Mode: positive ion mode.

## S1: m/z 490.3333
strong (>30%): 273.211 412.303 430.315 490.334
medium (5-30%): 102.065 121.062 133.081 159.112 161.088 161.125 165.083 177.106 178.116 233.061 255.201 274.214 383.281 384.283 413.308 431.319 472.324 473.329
Mass differences fit H2O to 472.324, C2H4O2 to 430.315. By mass alone: 102.065 C3H8N3O+. Elutes at 369 s.

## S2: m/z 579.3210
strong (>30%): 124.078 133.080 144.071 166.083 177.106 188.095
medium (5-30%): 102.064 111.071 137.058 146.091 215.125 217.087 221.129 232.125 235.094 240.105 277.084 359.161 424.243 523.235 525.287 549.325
Mass differences fit 3 H2O to 525.287. By mass alone: 146.091 C5H12N3O2+. Elutes at 378 s.

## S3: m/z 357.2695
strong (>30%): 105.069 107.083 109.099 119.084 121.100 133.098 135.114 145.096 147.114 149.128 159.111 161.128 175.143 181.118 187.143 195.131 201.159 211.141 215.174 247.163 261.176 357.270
By mass alone: 145.096 C6H13N2O2+. Elutes at 500 s.

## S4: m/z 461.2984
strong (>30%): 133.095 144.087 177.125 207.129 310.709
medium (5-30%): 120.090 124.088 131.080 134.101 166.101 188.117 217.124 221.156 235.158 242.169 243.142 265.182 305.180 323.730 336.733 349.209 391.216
By mass alone: 131.080 C5H11N2O2+. Elutes at 288 s.

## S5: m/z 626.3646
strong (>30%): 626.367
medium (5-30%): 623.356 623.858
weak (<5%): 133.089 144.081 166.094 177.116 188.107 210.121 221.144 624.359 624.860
Tentative composition C34H49N4O7+. What was isolated is the M+1 isotope of that ion. (p = 0.65). Elutes at 313 s.

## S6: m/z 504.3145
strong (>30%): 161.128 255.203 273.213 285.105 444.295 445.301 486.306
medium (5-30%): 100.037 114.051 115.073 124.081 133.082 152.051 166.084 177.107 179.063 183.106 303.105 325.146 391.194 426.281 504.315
Mass differences fit H2O to 486.306, C2H4O2 to 444.295. Elutes at 384 s.

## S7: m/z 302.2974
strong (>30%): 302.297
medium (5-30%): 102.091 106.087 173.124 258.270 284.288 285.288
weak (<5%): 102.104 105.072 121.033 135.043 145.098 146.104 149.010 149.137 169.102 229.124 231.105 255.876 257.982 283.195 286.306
Mass differences fit H2O to 284.288. By mass alone: 102.104 C4H12N3+. Elutes at 481 s.

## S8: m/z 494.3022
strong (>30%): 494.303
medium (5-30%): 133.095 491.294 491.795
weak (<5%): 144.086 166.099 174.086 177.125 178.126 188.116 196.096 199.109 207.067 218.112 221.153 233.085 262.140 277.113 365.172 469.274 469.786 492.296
By mass alone: 174.086 C6H12N3O3+, 133.095 C5H13N2O2+. Elutes at 291 s.

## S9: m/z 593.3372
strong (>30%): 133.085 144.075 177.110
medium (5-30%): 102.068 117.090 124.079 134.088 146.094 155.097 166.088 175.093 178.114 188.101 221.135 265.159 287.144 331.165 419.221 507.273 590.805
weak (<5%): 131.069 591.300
Ion C33H45N4O6+, likely [M+H]+ of C33H44N4O6; structure open. A better scan would help confirm this. (p = 0.76). Elutes at 309 s.
Ranked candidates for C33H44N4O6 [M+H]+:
Urobilinogen, CCC1=C(C)C(Cc2[nH]c(Cc3[nH]c(CC4NC(=O)C(C)=C4CC)c(C)c3CCC(=O)O)c(CCC(=O)O)c2C)NC1=O: 34%
CCC1=C(C)C(Cc2[nH]c(Cc3[nH]c(CC4NC(=O)C(CC)=C4C)c(C)c3CCC(=O)O)c(CCC(=O)O)c2C)NC1=O: 3%
other: 63%
Peak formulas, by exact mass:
117.090: C6H13O2+
166.088: C9H12NO2+
221.135: C17H17+
265.159: C19H21O+
287.144: C21H19O+

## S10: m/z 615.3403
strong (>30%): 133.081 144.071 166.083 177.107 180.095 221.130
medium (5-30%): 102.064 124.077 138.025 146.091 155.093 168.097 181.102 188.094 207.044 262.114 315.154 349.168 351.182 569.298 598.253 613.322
Mass differences fit C2H6O to 569.298. By mass alone: 124.077 C7H10NO+, 102.064 C3H8N3O+. Elutes at 370 s.

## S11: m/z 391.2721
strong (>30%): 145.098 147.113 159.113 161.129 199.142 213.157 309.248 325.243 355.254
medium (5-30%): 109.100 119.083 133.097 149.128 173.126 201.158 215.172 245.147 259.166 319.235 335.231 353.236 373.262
Mass differences fit H2O to 373.262, 2 H2O to 355.254. Elutes at 488 s.

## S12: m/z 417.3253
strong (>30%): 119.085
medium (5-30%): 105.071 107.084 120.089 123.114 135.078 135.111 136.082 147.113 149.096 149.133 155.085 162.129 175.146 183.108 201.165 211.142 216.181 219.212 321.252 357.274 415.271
By mass alone: 149.133 C11H17+, 135.111 C5H15N2O2+. Elutes at 466 s.

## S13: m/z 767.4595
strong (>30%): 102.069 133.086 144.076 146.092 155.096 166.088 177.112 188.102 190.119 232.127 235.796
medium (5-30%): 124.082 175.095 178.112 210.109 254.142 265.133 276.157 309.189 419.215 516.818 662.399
Tentative composition C34H71O18+. A better scan would help confirm this. Some main peaks are unassigned, so the spectrum may be mixed. Elutes at 405 s.

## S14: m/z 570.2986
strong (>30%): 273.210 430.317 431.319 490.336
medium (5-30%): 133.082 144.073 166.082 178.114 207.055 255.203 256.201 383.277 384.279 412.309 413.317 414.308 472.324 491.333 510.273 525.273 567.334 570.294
Mass differences fit H3PO4 to 472.324. Elutes at 383 s.

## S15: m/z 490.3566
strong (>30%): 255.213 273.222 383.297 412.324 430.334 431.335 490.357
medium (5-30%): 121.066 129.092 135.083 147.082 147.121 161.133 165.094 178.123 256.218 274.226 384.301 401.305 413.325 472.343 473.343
Composition C29H48NO5+; not identified further. A better scan would help confirm this. (p = 0.91). Elutes at 406 s.
Peak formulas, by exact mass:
121.066: C8H9O+
129.092: C7H13O2+
161.133: C12H17+
178.123: C11H16NO+
255.213: C19H27+
273.222: C19H29O+
383.297: C26H39O2+ (loss of C3H9NO3)
401.305: C26H41O3+ (loss of C3H7NO2)
412.324: C27H42NO2+ (loss of C2H6O3)
430.334: C27H44NO3+ (loss of C2H4O2)
472.343: C29H46NO4+ (loss of H2O)
490.357: C29H48NO5+ (precursor)

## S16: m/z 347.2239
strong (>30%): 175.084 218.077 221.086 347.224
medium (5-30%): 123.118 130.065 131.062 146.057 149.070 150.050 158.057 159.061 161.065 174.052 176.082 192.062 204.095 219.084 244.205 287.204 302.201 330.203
Mass differences fit CH3NO to 302.201, C2H4O2 to 287.204. By mass alone: 123.118 C9H15+. Elutes at 425 s.

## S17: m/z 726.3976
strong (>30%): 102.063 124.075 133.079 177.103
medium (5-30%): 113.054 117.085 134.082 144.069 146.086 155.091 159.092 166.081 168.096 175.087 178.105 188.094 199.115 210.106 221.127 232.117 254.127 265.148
No confident match or formula. Elutes at 361 s.

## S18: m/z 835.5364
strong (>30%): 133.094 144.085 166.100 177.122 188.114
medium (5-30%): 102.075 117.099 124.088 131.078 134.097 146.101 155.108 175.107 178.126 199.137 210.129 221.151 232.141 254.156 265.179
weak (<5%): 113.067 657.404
Tentative composition C48H76NaO10+. This ion alone may not settle the call. Some main peaks are unassigned, so the spectrum may be mixed. Elutes at 340 s.

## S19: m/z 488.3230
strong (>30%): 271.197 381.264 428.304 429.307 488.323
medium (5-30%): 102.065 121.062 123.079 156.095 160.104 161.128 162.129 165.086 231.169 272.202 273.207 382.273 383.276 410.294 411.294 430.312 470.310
Mass differences fit H2O to 470.310, C2H4O2 to 428.304. Elutes at 392 s.

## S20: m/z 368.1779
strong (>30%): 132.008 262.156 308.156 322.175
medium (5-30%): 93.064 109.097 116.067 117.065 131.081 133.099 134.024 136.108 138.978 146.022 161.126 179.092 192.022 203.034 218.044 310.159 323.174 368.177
Mass differences fit CH2O2 to 322.175, C2H4O2 to 308.156. Elutes at 395 s.

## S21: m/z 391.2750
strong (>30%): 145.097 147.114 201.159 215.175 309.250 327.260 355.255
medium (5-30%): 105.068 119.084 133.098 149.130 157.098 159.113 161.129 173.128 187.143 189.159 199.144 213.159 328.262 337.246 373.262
Mass differences fit H2O to 373.262, 2 H2O to 355.255, 3 H2O to 337.246, CH2O2 + H2O to 327.260. Elutes at 445 s.

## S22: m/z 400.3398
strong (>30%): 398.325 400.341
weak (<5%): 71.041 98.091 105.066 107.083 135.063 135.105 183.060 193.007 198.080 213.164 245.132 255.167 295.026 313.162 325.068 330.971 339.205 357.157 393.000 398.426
Tentative formulas, best first: C23H46NO4+ (33% of fragment height). Elutes at 398 s.

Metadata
Sample origin: Homo sapiens
Acquired on: maXis
Study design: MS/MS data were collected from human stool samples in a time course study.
Method: maXis instrument, MS/MS
Material: stool
Project: Human Stool Study from Human Stool
Accession: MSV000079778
